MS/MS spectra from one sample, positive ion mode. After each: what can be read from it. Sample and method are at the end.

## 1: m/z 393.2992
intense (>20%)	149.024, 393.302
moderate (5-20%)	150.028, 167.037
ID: Likely formula C22H42O4 ([M+Na]+, ion C22H42NaO4+). RT = 9.3 min

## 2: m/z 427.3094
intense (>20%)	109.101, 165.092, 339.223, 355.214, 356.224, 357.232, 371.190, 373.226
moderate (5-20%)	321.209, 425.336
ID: Small ions: 165.092 C10H13O2+, 109.101 C8H13+. RT = 7.4 min

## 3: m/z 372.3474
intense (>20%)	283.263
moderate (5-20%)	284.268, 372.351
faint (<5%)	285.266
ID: [M]+ of C22H46NO3; a weak lead is 2-hexadecanoyloxyethyl-(2-hydroxyethyl)-dimethylazanium, CCCCCCCCCCCCCCCC(=O)OCC[N+](C)(C)CCO or something close to it. Likely class: Organonitrogen compounds. Confidence 0.63. RT = 7.1 min.
Possible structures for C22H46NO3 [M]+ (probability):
- 0.63 2-hexadecanoyloxyethyl-(2-hydroxyethyl)-dimethylazanium, CCCCCCCCCCCCCCCC(=O)OCC[N+](C)(C)CCO
- 0.37 not listed
Peak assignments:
- 372.351 precursor
- 283.263 C18H35O2+ (loss of C4H11NO)

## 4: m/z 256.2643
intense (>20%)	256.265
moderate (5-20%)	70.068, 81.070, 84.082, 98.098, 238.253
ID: Likely formula C16H33NO ([M+H]+, ion C16H34NO+). Confidence 0.87. RT = 8.8 min.
Peak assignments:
- 256.265 precursor
- 238.253 C16H32N+ (loss of H2O)
- 84.082 C5H10N+ (loss of C11H24O)
- 81.070 C6H9+ (loss of C10H25NO)

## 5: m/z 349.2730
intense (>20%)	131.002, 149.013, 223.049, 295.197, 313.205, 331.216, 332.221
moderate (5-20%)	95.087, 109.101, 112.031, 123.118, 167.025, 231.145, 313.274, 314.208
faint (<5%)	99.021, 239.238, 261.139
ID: Small ions: 123.118 C9H15+, 109.101 C8H13+. RT = 8.0 min

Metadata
Organism or sample type: Mus musculus
MS platform: impact
Study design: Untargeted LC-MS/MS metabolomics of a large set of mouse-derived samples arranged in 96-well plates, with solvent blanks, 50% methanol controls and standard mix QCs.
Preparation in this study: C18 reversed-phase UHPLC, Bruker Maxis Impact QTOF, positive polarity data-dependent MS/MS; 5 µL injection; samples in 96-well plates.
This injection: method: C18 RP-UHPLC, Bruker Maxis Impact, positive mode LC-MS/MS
